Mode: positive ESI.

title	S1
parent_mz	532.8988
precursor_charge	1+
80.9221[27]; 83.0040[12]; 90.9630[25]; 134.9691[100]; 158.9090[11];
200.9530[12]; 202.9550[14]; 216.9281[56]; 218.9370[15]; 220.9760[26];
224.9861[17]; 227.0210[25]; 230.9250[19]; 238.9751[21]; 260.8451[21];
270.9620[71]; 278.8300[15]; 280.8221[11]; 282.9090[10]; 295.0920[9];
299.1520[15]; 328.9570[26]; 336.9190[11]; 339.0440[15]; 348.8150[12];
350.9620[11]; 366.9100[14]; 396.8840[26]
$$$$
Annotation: Reads as inorganic or metal-containing ion. Retention 7.7 min.

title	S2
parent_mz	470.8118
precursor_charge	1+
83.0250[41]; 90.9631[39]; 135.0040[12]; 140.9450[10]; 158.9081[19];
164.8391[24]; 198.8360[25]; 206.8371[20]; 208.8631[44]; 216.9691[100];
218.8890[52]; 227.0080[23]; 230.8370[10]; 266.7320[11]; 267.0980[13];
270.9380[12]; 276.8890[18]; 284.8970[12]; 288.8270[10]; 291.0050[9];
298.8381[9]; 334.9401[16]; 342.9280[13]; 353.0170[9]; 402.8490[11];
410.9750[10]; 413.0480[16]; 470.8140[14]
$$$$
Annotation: Reads as inorganic or metal-containing ion. Retention 7.7 min.

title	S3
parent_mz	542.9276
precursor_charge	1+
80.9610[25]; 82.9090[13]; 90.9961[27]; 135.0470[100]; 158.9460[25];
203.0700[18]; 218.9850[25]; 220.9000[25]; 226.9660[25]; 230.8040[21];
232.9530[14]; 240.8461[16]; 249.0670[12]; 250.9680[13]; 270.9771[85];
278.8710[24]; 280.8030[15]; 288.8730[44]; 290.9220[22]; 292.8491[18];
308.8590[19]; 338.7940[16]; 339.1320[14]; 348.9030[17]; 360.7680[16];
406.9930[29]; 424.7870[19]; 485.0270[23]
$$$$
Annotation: Reads as inorganic or metal-containing ion. Retention 7.7 min.

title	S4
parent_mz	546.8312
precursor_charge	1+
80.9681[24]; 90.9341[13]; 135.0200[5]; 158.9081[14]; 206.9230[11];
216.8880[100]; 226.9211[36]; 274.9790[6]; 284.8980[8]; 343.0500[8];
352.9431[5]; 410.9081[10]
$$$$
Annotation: Reads as inorganic or metal-containing ion. Retention 7.7 min.

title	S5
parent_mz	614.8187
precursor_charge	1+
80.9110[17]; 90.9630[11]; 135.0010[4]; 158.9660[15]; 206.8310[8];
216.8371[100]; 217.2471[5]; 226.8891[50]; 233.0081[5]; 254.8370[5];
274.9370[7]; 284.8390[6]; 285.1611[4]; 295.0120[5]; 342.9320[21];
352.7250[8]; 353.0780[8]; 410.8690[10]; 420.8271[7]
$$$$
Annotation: Reads as inorganic or metal-containing ion. Retention 7.7 min.

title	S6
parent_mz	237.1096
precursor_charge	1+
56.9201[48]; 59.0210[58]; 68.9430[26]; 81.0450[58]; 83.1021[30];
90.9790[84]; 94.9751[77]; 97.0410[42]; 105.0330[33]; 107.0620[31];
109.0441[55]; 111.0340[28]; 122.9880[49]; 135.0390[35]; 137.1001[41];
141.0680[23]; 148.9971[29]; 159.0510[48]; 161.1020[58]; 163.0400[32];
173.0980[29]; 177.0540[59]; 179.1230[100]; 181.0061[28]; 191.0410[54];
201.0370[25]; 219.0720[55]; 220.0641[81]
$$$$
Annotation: Formula: undetermined. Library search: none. Retention 7.7 min.

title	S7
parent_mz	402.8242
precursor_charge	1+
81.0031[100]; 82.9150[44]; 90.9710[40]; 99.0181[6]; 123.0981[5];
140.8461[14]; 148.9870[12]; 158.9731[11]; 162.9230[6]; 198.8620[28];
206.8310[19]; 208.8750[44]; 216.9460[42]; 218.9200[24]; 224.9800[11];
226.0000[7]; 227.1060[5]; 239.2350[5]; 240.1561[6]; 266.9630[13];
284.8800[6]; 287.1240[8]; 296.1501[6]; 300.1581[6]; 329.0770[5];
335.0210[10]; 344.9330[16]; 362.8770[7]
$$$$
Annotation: Reads as inorganic or metal-containing ion. This scan alone may not settle the call. Retention 7.7 min.

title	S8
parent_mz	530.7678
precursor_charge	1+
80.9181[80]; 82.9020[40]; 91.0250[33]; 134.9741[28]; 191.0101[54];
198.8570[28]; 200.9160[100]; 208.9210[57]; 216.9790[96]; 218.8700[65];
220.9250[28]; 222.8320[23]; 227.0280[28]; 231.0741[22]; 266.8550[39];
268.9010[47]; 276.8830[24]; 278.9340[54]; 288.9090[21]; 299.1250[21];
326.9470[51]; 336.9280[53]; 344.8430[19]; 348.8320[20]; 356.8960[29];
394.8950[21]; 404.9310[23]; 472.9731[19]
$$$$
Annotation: Reads as inorganic or metal-containing ion. Retention 7.7 min.

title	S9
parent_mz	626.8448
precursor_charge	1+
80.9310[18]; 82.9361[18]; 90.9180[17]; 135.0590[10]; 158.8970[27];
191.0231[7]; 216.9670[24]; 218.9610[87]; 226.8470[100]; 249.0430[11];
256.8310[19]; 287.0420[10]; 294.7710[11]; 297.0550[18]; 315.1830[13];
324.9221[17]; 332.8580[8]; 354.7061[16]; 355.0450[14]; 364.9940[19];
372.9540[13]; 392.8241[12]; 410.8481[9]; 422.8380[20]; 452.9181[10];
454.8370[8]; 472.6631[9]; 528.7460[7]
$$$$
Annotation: Reads as inorganic or metal-containing ion. Retention 7.7 min.

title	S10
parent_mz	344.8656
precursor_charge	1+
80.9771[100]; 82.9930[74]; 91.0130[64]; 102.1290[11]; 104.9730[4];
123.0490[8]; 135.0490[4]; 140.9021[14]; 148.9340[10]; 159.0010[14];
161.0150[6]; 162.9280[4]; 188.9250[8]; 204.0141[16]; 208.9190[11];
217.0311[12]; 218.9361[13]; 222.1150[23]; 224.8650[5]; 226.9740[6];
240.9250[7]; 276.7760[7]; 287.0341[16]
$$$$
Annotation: Reads as inorganic or metal-containing ion. This scan alone may not settle the call. Retention 7.7 min.

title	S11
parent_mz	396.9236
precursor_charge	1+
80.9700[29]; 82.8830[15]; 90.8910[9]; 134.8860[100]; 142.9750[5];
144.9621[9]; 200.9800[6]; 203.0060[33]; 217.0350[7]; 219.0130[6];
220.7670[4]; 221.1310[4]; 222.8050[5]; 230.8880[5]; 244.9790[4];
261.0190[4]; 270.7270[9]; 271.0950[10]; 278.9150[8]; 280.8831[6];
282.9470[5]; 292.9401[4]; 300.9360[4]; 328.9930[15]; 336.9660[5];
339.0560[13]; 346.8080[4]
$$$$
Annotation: Reads as inorganic or metal-containing ion. Retention 7.7 min.

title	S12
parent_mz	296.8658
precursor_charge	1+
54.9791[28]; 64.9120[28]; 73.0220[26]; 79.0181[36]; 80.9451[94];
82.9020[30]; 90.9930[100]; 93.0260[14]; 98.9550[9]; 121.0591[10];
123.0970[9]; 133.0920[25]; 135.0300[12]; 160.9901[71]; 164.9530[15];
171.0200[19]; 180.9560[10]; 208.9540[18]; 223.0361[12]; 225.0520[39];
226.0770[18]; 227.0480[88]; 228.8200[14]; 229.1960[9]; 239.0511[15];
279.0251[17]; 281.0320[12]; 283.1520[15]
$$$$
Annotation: Formula: undetermined. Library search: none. Retention 7.7 min.

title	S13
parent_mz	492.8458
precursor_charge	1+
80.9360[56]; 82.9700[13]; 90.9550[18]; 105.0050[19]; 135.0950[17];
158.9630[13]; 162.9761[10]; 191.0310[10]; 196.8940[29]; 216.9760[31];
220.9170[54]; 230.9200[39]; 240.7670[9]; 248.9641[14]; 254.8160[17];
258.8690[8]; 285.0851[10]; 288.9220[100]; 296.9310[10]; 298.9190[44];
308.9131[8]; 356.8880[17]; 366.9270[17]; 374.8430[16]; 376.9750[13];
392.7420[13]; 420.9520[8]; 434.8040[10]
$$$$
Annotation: Reads as inorganic or metal-containing ion. Retention 7.7 min.

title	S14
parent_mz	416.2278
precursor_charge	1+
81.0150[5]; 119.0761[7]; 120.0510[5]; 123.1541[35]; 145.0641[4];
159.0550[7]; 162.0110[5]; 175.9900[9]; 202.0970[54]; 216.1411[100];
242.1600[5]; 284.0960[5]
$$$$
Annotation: Ion formula C20H34NO8+; adduct and structure open. This scan alone may not settle the call. Some main peaks are unassigned, so the spectrum may be mixed. Retention 7.7 min.

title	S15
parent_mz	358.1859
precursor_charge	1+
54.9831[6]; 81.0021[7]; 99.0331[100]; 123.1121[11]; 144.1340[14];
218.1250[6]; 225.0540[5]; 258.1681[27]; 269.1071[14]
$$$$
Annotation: Ion formula C17H28NO7+; adduct and structure open. This scan alone may not settle the call. Some main peaks are unassigned, so the spectrum may be mixed. Retention 7.7 min.

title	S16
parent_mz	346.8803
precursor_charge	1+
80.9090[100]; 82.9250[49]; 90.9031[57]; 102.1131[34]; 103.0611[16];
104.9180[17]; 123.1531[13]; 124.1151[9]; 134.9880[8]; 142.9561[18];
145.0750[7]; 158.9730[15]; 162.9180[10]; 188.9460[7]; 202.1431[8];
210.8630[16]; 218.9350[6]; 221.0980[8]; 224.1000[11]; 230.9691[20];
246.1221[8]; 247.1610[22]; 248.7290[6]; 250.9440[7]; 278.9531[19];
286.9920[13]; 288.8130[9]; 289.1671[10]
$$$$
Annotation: Reads as inorganic or metal-containing ion. This scan alone may not settle the call. Retention 7.7 min.

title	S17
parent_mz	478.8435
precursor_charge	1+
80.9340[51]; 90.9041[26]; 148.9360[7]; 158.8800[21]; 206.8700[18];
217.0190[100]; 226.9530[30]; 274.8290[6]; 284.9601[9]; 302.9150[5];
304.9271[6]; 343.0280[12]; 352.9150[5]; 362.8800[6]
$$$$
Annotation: Reads as inorganic or metal-containing ion. Retention 7.7 min.

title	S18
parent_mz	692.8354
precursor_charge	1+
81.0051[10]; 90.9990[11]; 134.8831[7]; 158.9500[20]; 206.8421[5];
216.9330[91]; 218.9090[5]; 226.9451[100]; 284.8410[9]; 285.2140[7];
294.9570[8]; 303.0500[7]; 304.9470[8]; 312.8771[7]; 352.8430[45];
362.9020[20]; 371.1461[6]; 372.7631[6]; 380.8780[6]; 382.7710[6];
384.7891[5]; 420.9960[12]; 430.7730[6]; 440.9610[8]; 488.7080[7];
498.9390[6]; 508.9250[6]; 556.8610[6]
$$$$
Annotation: Reads as inorganic or metal-containing ion. Retention 7.7 min.

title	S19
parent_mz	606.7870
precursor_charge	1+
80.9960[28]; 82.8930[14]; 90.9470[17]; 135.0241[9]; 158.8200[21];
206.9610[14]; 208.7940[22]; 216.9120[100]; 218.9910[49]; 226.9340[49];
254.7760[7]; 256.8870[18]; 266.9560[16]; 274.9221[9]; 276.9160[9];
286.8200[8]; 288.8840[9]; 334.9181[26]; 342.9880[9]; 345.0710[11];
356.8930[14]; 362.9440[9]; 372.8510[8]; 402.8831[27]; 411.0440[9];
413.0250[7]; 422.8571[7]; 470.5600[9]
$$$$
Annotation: Reads as inorganic or metal-containing ion. Retention 7.7 min.

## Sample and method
Sample origin: Homo sapiens
MS platform: Orbitrap Eclipse
Study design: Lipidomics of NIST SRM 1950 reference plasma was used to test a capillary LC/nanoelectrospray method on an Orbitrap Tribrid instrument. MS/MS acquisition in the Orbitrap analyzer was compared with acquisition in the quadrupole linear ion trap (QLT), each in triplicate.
Method: MS/MS in quadrupole linear ion trap
Material: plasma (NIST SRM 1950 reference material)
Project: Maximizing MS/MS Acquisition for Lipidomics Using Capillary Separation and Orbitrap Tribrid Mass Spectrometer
